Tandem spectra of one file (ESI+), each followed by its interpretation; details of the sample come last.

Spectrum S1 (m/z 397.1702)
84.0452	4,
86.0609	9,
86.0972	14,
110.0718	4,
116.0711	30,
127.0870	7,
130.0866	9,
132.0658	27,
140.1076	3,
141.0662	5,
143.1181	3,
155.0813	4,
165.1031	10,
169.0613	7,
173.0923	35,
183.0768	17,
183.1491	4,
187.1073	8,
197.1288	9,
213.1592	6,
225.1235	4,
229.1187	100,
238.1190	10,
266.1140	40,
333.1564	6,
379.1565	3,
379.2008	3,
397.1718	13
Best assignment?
Fragments with one fitting formula: 173.0923 C7H13N2O3+, 169.0613 C7H9N2O3+, 165.1031 C9H13N2O+, 132.0658 C5H10NO3+, 130.0866 C6H12NO2+, 127.0870 C6H11N2O+, 116.0711 C5H10NO2+, 86.0972 C5H12N+. Ranked ion formulas (unconfirmed): C15H26N4NaO7+ (score 0.11, explains 93%). tR 0.4 min.

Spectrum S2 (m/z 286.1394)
84.0815	4 "C5H10N+",
86.0607	9 "C4H8NO+",
86.0971	3,
116.0710	6 "C5H10NO2+",
127.0869	100 "C6H11N2O+",
132.0658	7 "C5H10NO3+",
155.0817	57 "C7H11N2O2+",
171.0764	3,
173.0923	5 "C7H13N2O3+",
189.0872	10 "C7H13N2O4+",
229.1186	4,
245.1289	4,
286.1395	14 "C12H20N3O5+ (precursor)"
What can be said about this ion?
Likely Glycyl-prolyl-hydroxyproline, NCC(=O)N1CCCC1C(=O)N1CC(O)CC1C(=O)O or a close isomer (C12H19N3O5, [M+H]+). tR 0.6 min.
Ranked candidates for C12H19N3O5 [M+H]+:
  Glycyl-prolyl-hydroxyproline, NCC(=O)N1CCCC1C(=O)N1CC(O)CC1C(=O)O: 0.74
  Gly-Pro-Hyp, NCC(=O)N1CCCC1C(=O)N1CCC(O)C1C(=O)O: 0.03
  not listed: 0.23

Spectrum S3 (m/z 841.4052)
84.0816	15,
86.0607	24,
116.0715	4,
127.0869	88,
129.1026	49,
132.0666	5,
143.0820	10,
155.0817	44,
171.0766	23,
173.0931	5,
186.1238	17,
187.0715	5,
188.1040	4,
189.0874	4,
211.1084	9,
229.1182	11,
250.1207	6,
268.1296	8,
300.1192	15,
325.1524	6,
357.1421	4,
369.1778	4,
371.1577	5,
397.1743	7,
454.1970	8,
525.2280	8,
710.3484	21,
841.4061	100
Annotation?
Fragments with one fitting formula: 171.0766 C7H11N2O3+, 155.0817 C7H11N2O2+, 143.0820 C6H11N2O2+, 129.1026 C6H13N2O+, 127.0869 C6H11N2O+, 86.0607 C4H8NO+, 84.0816 C5H10N+. tR 0.7 min.

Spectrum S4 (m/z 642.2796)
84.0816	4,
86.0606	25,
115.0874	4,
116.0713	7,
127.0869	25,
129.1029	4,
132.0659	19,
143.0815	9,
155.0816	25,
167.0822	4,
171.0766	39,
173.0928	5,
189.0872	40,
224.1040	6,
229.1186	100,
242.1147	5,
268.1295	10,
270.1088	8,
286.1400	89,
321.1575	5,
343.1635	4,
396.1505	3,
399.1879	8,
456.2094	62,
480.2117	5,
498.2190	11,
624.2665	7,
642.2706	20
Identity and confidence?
Fragments with one fitting formula: 171.0766 C7H11N2O3+, 155.0816 C7H11N2O2+, 143.0815 C6H11N2O2+, 132.0659 C5H10NO3+, 127.0869 C6H11N2O+, 116.0713 C5H10NO2+, 86.0606 C4H8NO+. tR 0.7 min.

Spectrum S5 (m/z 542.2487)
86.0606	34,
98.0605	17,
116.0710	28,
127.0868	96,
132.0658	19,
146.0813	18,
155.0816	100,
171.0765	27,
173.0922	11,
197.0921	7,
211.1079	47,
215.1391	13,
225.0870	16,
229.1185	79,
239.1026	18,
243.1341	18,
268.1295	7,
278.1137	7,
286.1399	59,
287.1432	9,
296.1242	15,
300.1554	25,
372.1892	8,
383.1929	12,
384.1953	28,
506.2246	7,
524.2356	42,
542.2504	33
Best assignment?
Fragments with one fitting formula: 173.0922 C7H13N2O3+, 171.0765 C7H11N2O3+, 155.0816 C7H11N2O2+, 146.0813 C6H12NO3+, 132.0658 C5H10NO3+, 127.0868 C6H11N2O+, 116.0710 C5H10NO2+, 98.0605 C5H8NO+, 86.0606 C4H8NO+. Ranked ion formulas (unconfirmed): C26H37N3NaO8+ (score 0.14, explains 100%); C28H36N3O8+ (score 0.14, explains 94%). tR 1.1 min.

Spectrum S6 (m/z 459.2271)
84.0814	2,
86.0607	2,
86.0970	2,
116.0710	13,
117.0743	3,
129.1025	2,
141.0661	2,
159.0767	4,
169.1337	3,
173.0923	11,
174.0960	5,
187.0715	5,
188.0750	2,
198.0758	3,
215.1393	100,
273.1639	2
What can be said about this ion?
Fragments with one fitting formula: 173.0923 C7H13N2O3+, 116.0710 C5H10NO2+. tR 1.1 min.

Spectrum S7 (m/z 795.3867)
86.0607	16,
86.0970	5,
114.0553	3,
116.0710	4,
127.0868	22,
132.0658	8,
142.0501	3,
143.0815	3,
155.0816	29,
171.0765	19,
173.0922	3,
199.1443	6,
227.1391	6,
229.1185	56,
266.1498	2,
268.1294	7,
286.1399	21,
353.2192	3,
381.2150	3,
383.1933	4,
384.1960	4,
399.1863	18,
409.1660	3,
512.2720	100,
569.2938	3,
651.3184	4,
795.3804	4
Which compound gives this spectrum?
Fragments with one fitting formula: 171.0765 C7H11N2O3+, 155.0816 C7H11N2O2+, 132.0658 C5H10NO3+, 127.0868 C6H11N2O+, 86.0970 C5H12N+, 86.0607 C4H8NO+. tR 1.3 min.

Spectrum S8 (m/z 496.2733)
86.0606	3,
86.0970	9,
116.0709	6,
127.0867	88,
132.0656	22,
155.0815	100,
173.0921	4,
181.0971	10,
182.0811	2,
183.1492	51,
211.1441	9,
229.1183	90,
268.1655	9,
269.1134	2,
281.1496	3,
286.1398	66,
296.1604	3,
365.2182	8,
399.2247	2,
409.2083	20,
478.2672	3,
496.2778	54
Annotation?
Fragments with one fitting formula: 155.0815 C7H11N2O2+, 132.0656 C5H10NO3+, 127.0867 C6H11N2O+, 116.0709 C5H10NO2+, 86.0970 C5H12N+. tR 1.4 min.

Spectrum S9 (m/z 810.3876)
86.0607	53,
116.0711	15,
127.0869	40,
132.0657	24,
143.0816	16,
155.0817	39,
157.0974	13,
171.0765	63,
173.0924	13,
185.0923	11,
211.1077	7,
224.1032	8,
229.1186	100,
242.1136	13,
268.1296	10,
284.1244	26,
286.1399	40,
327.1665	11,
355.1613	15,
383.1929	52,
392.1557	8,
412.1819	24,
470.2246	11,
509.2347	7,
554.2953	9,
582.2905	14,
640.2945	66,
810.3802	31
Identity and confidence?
Fragments with one fitting formula: 173.0924 C7H13N2O3+, 171.0765 C7H11N2O3+, 157.0974 C7H13N2O2+, 155.0817 C7H11N2O2+, 143.0816 C6H11N2O2+, 132.0657 C5H10NO3+, 127.0869 C6H11N2O+, 116.0711 C5H10NO2+, 86.0607 C4H8NO+. tR 1.5 min.

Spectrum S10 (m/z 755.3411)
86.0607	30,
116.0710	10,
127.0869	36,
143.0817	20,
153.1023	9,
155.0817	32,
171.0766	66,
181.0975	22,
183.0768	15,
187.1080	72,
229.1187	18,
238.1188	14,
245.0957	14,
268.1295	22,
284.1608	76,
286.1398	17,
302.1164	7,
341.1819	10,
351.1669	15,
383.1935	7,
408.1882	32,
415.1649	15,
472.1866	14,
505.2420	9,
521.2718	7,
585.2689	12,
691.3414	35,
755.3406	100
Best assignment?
Fragments with one fitting formula: 171.0766 C7H11N2O3+, 155.0817 C7H11N2O2+, 153.1023 C8H13N2O+, 143.0817 C6H11N2O2+, 127.0869 C6H11N2O+, 116.0710 C5H10NO2+, 86.0607 C4H8NO+. tR 1.5 min.

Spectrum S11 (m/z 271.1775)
84.0814	3 "C5H10N+",
86.0971	2 "C5H12N+",
87.0923	1,
97.0766	2 "C5H9N2+",
110.0717	1,
112.0873	17 "C5H10N3+",
112.1124	1 "C7H14N+",
115.0869	1 "C5H11N2O+",
120.0811	1,
140.0819	16 "C6H10N3O+",
158.0926	4 "C6H12N3O2+",
179.1545	2 "C11H19N2+",
182.1653	2 "C10H20N3+",
207.1495	1,
208.1451	3 "C11H18N3O+",
210.1606	1 "C11H20N3O+",
211.1442	1 "C11H19N2O2+",
212.1280	1,
212.1478	1,
225.1606	8,
228.1709	16 "C11H22N3O2+",
229.1547	1 "C11H21N2O3+",
253.1548	6,
254.1500	5 "C12H20N3O3+",
271.1765	100 "C12H23N4O3+ (precursor)"
Best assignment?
Ion C12H23N4O3+, likely [M+H]+ of C12H22N4O3; structure open. tR 1.5 min.

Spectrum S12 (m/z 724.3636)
84.0450	8 "C4H6NO+",
86.0607	10 "C4H8NO+",
101.0714	14 "C4H9N2O+",
116.0710	20 "C5H10NO2+",
127.0868	33 "C6H11N2O+",
129.1025	13 "C6H13N2O+",
143.0817	4 "C6H11N2O2+",
155.0816	28 "C7H11N2O2+",
171.0765	18 "C7H11N2O3+",
173.0923	17 "C7H13N2O3+",
186.0876	5 "C7H12N3O3+",
211.1080	6 "C10H15N2O3+",
250.1188	6 "C12H16N3O3+",
266.1137	11 "C12H16N3O4+",
268.1293	12 "C12H18N3O4+",
286.1399	55 "C12H20N3O5+",
295.1405	4,
323.1356	6,
325.1510	9,
342.1782	4,
383.1928	100,
394.2088	5,
436.1823	5,
439.2305	4,
440.2144	27,
568.2737	8,
609.2996	6 "C26H41N8O9+",
724.3601	20 "C31H50N9O11+ (precursor)"
Identity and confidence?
Best ion formula, uncertain: C31H50N9O11+. tR 1.5 min.

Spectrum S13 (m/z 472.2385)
84.0450	5 "C4H6NO+",
86.0971	11 "C5H12N+",
96.0449	4,
116.0710	70 "C5H10NO2+",
124.0396	6 "C6H6NO2+",
127.0869	5 "C6H11N2O+",
130.0865	3,
141.0660	33 "C6H9N2O2+",
143.1183	3,
155.0815	4,
157.0973	3,
159.0766	3,
166.0614	7 "C7H8N3O2+",
173.0923	100 "C7H13N2O3+",
187.0716	5 "C7H11N2O4+",
197.1287	3,
201.0872	60 "C8H13N2O4+",
227.1393	3,
229.1548	35 "C11H21N2O3+",
230.1582	25,
255.1338	3,
258.1085	6 "C10H16N3O5+",
272.1605	16 "C12H22N3O4+",
282.1451	3,
300.1555	10 "C13H22N3O5+",
329.1822	7 "C14H25N4O5+",
357.1771	9 "C15H25N4O6+",
472.2386	3 "C20H34N5O8+ (precursor)"
Identity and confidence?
Best ion formula, uncertain: C20H34N5O8+. A better scan would help confirm this. tR 1.7 min.

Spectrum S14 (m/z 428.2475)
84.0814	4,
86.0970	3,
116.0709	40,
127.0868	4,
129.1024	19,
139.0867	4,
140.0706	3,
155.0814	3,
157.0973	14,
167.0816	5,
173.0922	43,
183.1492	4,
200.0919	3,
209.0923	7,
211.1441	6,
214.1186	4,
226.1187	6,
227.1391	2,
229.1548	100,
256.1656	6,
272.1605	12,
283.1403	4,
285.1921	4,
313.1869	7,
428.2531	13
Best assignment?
Fragments with one fitting formula: 173.0922 C7H13N2O3+, 157.0973 C7H13N2O2+, 129.1024 C6H13N2O+, 116.0709 C5H10NO2+. tR 1.9 min.

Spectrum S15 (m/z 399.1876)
84.0815	5 "C5H10N+",
86.0607	23 "C4H8NO+",
86.0971	6 "C5H12N+",
110.0718	3,
114.0666	2,
116.0710	8 "C5H10NO2+",
127.0869	15 "C6H11N2O+",
129.1028	2,
130.0866	5 "C6H12NO2+",
132.0658	31 "C5H10NO3+",
143.0817	14 "C6H11N2O2+",
155.0817	14 "C7H11N2O2+",
156.0768	3,
171.0766	39 "C7H11N2O3+",
173.0923	6 "C7H13N2O3+",
176.0821	7 "C9H10N3O+",
183.0765	2,
213.1236	3,
214.1274	2,
223.1438	3,
227.1392	4 "C11H19N2O3+",
229.1186	100 "C10H17N2O4+",
268.1299	8 "C12H18N3O4+",
286.1402	11 "C12H20N3O5+",
399.1877	21 "C17H27N4O7+ (precursor)"
Annotation?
Ion C17H27N4O7+, likely [M+H]+ of C17H26N4O7; structure open. tR 2.1 min.

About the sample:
Sample origin: Alteromonas
Instrument: Q Exactive
Sample: extract: PPL SPE, acidified to pH 2; medium: iron-supplemented medium; genotype: wild type
Dataset: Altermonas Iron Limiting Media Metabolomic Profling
